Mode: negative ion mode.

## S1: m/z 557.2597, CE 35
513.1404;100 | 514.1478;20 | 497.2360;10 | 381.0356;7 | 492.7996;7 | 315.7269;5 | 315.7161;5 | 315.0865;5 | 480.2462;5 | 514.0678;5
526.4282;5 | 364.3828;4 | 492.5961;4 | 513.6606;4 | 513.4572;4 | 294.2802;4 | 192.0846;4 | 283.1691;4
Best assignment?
Tentative composition C27H41O12-. Some main peaks are unassigned, so the spectrum may be mixed. Retention 62.5 min.

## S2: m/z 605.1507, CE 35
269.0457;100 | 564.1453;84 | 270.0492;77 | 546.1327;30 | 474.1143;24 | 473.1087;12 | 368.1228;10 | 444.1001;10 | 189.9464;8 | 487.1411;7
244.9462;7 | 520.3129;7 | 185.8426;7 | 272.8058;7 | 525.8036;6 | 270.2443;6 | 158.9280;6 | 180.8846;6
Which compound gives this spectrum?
The ion is C28H29O15-. This scan alone may not settle the call. Retention 62.9 min.

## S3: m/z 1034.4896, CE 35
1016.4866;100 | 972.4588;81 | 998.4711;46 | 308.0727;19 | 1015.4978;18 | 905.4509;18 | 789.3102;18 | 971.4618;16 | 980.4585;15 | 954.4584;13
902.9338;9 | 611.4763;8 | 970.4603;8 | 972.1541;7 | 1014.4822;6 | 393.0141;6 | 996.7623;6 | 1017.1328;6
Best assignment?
Neutral losses: 2 H2O to 998.4711, 3 H2O to 980.4585, C5H7NO3 to 905.4509. Retention 63.3 min.

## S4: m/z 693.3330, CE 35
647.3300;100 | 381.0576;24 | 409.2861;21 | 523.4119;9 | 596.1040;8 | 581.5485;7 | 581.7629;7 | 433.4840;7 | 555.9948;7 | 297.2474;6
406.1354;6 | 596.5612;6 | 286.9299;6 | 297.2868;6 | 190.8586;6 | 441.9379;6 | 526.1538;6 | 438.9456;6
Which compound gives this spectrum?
Tentative composition C32H53O16-. Retention 65.5 min.
Peak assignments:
647.3300 C31H51O14- (CH2O2 lost)

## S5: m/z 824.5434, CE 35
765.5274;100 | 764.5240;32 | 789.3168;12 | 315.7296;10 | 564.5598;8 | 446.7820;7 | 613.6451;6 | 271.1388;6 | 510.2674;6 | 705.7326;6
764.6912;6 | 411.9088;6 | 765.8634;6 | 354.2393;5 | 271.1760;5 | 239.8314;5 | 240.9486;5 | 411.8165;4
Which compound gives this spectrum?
The ion is C45H79NO10P-. Retention 68.6 min.

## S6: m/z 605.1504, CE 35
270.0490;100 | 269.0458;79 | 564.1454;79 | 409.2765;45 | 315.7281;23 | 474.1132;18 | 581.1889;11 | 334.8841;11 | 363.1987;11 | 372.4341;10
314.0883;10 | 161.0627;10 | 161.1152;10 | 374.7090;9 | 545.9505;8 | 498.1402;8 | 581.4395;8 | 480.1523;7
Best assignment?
Tentative composition C28H29O15-. Retention 68.7 min.

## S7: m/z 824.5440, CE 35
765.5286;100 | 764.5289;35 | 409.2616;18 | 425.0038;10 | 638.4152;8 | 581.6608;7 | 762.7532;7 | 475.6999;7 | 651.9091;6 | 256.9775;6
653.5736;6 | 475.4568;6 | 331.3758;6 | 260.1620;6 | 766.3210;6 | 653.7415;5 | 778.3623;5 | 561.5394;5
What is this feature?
A weak lead: PE O-38:6;O, C43H76NO8P, [M+CH3COO]-. Retention 70.0 min.
Peak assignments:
765.5286 C43H76NO8P-•

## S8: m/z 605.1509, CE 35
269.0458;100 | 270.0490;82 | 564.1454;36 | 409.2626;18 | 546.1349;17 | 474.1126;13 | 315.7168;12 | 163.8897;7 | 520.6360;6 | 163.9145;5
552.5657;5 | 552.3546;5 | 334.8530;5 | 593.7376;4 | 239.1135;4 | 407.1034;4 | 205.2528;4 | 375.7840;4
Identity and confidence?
The ion is C28H29O15-. Retention 70.3 min.

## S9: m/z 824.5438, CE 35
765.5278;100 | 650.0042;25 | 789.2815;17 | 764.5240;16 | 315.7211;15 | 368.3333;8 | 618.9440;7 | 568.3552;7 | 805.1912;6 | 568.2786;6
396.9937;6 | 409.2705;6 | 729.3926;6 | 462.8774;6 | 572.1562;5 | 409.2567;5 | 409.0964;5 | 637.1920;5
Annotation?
Tentative composition C45H79NO10P-. Retention 71.1 min.

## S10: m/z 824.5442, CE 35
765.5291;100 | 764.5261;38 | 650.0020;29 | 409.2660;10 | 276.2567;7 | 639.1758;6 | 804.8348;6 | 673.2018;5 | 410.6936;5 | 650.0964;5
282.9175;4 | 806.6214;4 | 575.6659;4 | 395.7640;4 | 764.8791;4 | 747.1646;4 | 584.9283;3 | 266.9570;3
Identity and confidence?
A weak lead: PE O-38:6;O, C43H76NO8P, [M+CH3COO]-. Retention 71.9 min.
Peak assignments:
765.5291 C43H76NO8P-•
764.5261 C43H75NO8P- (C2H4O2 lost)

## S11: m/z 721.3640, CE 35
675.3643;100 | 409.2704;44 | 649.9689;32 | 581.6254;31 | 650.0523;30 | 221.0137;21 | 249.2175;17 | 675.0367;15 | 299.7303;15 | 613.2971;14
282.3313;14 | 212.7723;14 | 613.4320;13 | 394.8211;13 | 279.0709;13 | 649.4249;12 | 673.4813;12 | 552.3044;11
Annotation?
Tentative composition C34H57O16-. Some main peaks are unassigned, so the spectrum may be mixed. Retention 72.1 min.

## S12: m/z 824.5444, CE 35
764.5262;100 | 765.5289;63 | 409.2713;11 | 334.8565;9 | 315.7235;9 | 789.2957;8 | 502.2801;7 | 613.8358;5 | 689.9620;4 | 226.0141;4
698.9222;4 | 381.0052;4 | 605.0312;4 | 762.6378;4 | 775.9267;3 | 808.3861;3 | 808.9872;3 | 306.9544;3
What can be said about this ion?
A weak lead: PE 38:5, C43H76NO8P, [M+CH3COO]-. Retention 72.8 min.
Peak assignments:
765.5289 C43H76NO8P-•
764.5262 C43H75NO8P- (C2H4O2 lost)
409.2713 C20H42O6P-

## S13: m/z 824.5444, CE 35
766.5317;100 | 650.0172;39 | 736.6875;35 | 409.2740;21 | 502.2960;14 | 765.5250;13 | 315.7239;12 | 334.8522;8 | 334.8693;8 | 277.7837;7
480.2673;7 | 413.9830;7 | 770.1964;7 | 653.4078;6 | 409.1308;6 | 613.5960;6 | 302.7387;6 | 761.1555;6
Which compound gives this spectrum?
Tentative composition C45H79NO10P-. Retention 72.9 min.

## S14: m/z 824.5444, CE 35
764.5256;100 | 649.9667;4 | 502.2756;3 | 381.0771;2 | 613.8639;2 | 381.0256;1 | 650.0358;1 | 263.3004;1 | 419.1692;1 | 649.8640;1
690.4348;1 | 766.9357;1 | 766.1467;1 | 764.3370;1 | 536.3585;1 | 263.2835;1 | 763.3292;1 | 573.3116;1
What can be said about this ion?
A weak lead: PE O-38:6;O, C43H76NO8P, [M+CH3COO]-. Retention 74.8 min.
Peak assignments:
764.5256 C43H75NO8P- (C2H4O2 lost)

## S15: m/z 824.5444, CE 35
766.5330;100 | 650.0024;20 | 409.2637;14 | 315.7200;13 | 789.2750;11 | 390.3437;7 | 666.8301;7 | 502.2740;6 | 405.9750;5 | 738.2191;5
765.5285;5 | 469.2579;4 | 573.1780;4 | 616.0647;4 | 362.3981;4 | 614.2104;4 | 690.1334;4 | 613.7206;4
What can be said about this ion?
Tentative composition C45H79NO10P-. Retention 75.0 min.

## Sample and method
Listed for the study as a whole: Petroselinum crispum, blank sample
Instrument: LTQ-FT (Thermo Fisher Scientific)
Sample: treatment: greenhouse grown, 34S labeled; cultivar: Paramount; organism: Petroselinum crispum; tissue: shoot
Dataset: LC-MS analysis of parsley
Repository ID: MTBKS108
